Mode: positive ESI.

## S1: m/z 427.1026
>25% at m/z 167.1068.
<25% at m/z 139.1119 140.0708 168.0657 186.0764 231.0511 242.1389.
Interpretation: Candidate ion formulas, none certain: C14H23N2O11S+ (100% of fragment height). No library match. RT = 589 s

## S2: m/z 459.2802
>25% at m/z 89.0603 [C4H9O2+] 133.0862 [C6H13O3+].
<25% at m/z 70.0659 [C4H8N+] 72.0816 [C4H10N+] 84.0815 [C5H10N+] 86.0971 [C5H12N+] 87.0447 [C4H7O2+] 104.0534 109.1017 [C8H13+] 116.0710 [C5H10NO2+] 130.0865 [C6H12NO2+] 133.0321 150.0586 201.1239 [C9H17N2O3+] 229.1183 [C10H17N2O4+].
Interpretation: Ion formula probably C21H39N4O7+. A better scan would help confirm this. (p = 0.79). RT = 589 s

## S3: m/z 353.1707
>25% at m/z 72.0815 [C4H10N+] 84.0814 [C5H10N+] 116.0710 [C5H10NO2+] 118.0866 [C5H12NO2+] 130.0865 [C6H12NO2+] 140.0344 [C6H6NO3+] 290.2119 335.2336.
<25% at m/z 69.0707 [C5H9+] 70.0659 [C4H8N+] 86.0971 [C5H12N+] 97.0654 [C6H9O+] 98.0607 [C5H8NO+] 110.0718 112.0398 [C5H6NO2+] 120.0812 [C8H10N+] 128.0709 [C6H10NO2+] 134.0965 [C9H12N+] 148.1120 [C10H14N+] 168.1385 [C10H18NO+] 176.0741 206.1544 [C13H20NO+] 214.1443 [C11H20NO3+] 224.1646 [C13H22NO2+] 236.0377 272.2017 307.1663 [C16H23N2O4+ (loss of CH2O2)] 308.2230.
Interpretation: C17H25N2O6+; most likely C17H24N2O6 as [M+H]+. No structure assigned. Likely class: Carboxylic acids and derivatives. (p = 0.78). RT = 590 s.
Possible structures for C17H24N2O6 [M+H]+ (probability): 0.13 CC(C)C(C(=O)O)N(C(=O)CCCCCO)C(=O)c1cccnc1O (in silico); 0.87 not listed

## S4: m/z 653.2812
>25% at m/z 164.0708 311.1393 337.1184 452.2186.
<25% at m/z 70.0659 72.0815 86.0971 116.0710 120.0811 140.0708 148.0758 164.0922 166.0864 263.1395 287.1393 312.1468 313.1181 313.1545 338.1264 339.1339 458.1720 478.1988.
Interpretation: Small ions: 116.0710 C5H10NO2+, 86.0971 C5H12N+, 70.0659 C4H8N+. No formula scored well. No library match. RT = 591 s

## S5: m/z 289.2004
>25% at m/z 81.0705 [C6H9+] 95.0860 [C7H11+] 107.0859 [C8H11+] 119.0858 [C9H11+] 173.1327 [C13H17+] 175.1483 [C13H19+] 217.1588 [C15H21O+ (loss of H8O4)] 223.1692 [C14H23O2+ (loss of CH6O3)] 235.1692 [C15H23O2+ (loss of 3 H2O)].
<25% at m/z 83.0861 [C6H11+] 93.0704 [C7H9+] 109.1015 [C8H13+] 115.0757 [C6H11O2+] 116.0709 121.1014 [C9H13+] 123.1171 [C9H15+] 132.0810 133.1013 [C10H13+] 135.1170 [C10H15+] 141.0910 [C8H13O2+] 146.0603 163.1482 [C12H19+] 175.1121 [C12H15O+] 188.0708 189.1640 [C14H21+] 191.1432 [C13H19O+ (loss of C2H10O4)] 199.1484 [C15H19+ (loss of H10O5)] 205.1589 [C14H21O+ (loss of CH8O4)].
Interpretation: Ion formula probably C15H29O5+. This ion alone may not settle the call. (p = 0.83). RT = 597 s

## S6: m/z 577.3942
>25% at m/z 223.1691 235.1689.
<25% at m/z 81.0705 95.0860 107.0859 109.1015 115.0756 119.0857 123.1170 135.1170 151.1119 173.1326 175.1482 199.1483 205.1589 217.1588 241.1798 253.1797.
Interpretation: Small ions: 173.1326 C13H17+, 123.1170 C9H15+, 119.0857 C9H11+, 107.0859 C8H11+, 95.0860 C7H11+, 81.0705 C6H9+. No formula scored well. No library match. RT = 598 s

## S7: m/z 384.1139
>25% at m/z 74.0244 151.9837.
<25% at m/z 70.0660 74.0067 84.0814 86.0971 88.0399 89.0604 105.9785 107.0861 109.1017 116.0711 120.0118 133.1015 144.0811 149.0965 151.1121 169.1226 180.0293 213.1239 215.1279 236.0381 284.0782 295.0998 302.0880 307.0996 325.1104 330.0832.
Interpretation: Small ions: 144.0811 C10H10N+, 133.1015 C10H13+, 116.0711 C5H10NO2+, 109.1017 C8H13+, 107.0861 C8H11+, 89.0604 C4H9O2+, 88.0399 C3H6NO2+, 86.0971 C5H12N+, 84.0814 C5H10N+, 74.0244 C2H4NO2+, 70.0660 C4H8N+. Often a marker: 70.0660 (proline immonium); isomers are possible. No formula scored well. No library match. RT = 598 s

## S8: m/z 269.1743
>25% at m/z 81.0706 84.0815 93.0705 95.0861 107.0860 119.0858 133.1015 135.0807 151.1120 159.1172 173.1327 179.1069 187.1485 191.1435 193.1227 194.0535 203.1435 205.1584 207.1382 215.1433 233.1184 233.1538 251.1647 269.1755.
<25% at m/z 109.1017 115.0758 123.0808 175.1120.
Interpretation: Mass differences fit H2O to 251.1647, 2 H2O to 233.1538, 3 H2O to 215.1433, CH2O2 + H2O to 205.1584. Small ions: 133.1015 C10H13+, 119.0858 C9H11+, 115.0758 C6H11O2+, 109.1017 C8H13+, 107.0860 C8H11+, 95.0861 C7H11+, 93.0705 C7H9+, 84.0815 C5H10N+, 81.0706 C6H9+. Often a marker: 84.0815 (lysine or pipecolate immonium); isomers are possible. No formula scored well. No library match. RT = 599 s

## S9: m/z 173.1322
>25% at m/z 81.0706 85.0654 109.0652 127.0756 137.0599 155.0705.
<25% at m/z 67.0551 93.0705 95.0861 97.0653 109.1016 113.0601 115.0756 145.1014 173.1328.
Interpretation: Ion formula probably C13H17+. This ion alone may not settle the call. Some main peaks are unassigned, so the spectrum may be mixed. RT = 600 s

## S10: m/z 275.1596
>25% at m/z 60.0453 [C2H6NO+] 72.0816 [C4H10N+] 84.0815 [C5H10N+] 118.0867 [C5H12NO2+] 130.0866 [C6H12NO2+] 158.0815 [C7H12NO3+] 172.1123 229.1339 257.1289.
<25% at m/z 71.0500 [C4H7O+] 81.0706 [C6H9+] 86.0971 [C5H12N+] 93.0707 [C7H9+] 95.0862 [C7H11+] 97.0655 [C6H9O+] 99.0810 [C6H11O+] 102.0919 [C5H12NO+] 107.0859 [C8H11+] 116.0710 [C5H10NO2+] 119.0859 [C9H11+] 121.1016 [C9H13+] 133.1014 [C10H13+] 137.0964 [C9H13O+] 137.1329 [C10H17+] 158.1178 [C8H16NO2+] 193.1228 221.1539 257.1537.
Interpretation: Tentatively CCCC(=O)NC(CO)C(=O)NC(C(=O)O)C(C)C or a related isomer (C12H22N2O5, [M+H]+). Likely class: Carboxylic acids and derivatives. (p = 0.50). RT = 602 s.
Possible structures for C12H22N2O5 [M+H]+ (probability): 0.35 CCCC(=O)NC(CO)C(=O)NC(C(=O)O)C(C)C; 0.05 CC(C)C(=O)NC(CO)C(=O)NC(C(=O)O)C(C)C (in silico); 0.60 not listed

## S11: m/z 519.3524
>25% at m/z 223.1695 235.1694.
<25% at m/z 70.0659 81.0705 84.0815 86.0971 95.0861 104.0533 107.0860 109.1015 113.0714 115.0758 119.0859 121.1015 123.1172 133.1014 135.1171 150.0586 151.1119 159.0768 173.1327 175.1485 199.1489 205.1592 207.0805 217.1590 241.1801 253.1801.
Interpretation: Small ions: 173.1327 C13H17+, 159.0768 C6H11N2O3+, 135.1171 C10H15+, 119.0859 C9H11+, 113.0714 C5H9N2O+, 107.0860 C8H11+, 95.0861 C7H11+, 86.0971 C5H12N+, 81.0705 C6H9+. No formula scored well. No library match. RT = 602 s

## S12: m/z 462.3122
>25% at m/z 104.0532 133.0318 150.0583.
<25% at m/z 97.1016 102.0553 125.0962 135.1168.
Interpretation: Ion formula probably C24H45O8+. What was isolated is the M+1 isotope of that ion. RT = 605 s

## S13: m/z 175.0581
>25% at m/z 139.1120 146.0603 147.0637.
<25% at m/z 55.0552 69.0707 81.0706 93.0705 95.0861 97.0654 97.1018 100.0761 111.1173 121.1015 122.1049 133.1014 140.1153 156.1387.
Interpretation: Ion formula probably C10H8NO2+. What was isolated is the M+1 isotope of that ion. RT = 610 s

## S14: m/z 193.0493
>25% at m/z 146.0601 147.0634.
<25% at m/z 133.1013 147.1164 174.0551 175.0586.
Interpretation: Ion formula probably C10H9O4+. This ion alone may not settle the call. Some main peaks are unassigned, so the spectrum may be mixed. RT = 613 s

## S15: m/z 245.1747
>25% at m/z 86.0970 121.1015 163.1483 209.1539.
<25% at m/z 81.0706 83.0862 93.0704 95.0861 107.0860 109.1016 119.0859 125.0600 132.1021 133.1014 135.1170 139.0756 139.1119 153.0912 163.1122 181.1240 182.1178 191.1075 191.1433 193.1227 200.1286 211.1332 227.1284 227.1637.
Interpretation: Mass differences fit 2 H2O to 209.1539, 3 H2O to 191.1433. Small ions: 109.1016 C8H13+, 95.0861 C7H11+, 86.0970 C5H12N+, 83.0862 C6H11+, 81.0706 C6H9+. Often a marker: 86.0970 (leucine or isoleucine immonium); isomers are possible. No formula scored well. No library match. RT = 618 s

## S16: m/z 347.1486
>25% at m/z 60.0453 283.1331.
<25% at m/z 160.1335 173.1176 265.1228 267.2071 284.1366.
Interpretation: Mass differences fit CH2O2 + H2O to 283.1331. Small ions: 60.0453 C2H6NO+. No formula scored well. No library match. RT = 622 s

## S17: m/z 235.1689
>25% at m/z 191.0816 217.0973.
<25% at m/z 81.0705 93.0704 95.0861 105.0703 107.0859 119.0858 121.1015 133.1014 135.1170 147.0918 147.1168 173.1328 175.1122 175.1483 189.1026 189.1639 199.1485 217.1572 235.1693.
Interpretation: Ion formula C15H23O2+; adduct and structure open. RT = 625 s

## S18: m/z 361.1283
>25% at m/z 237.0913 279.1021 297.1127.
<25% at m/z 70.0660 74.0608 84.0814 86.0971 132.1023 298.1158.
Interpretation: Mass differences fit CH2O2 + H2O to 297.1127. Small ions: 86.0971 C5H12N+, 84.0814 C5H10N+, 70.0660 C4H8N+. No formula scored well. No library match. RT = 628 s

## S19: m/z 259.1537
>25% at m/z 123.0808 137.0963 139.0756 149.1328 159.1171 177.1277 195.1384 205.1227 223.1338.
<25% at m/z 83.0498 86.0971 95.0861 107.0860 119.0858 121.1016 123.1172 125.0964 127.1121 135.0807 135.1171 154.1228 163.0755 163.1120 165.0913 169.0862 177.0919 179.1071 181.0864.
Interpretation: Mass differences fit 2 H2O to 223.1338, 3 H2O to 205.1227, CH2O2 + H2O to 195.1384, C5H8O4 to 127.1121. Small ions: 159.1171 C12H15+, 149.1328 C11H17+, 135.1171 C10H15+, 123.1172 C9H15+, 121.1016 C9H13+, 119.0858 C9H11+, 107.0860 C8H11+, 95.0861 C7H11+, 86.0971 C5H12N+, 83.0498 C5H7O+. No formula scored well. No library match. RT = 631 s

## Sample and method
Species: Mus musculus
Instrument: Q-Exactive
Study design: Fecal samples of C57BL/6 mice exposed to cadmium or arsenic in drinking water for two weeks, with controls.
This injection: method: nanoLC Q-Exactive positive DDA; time: 2 weeks exposure; material: feces; strain: C57BL/6; medium: drinking water
Study: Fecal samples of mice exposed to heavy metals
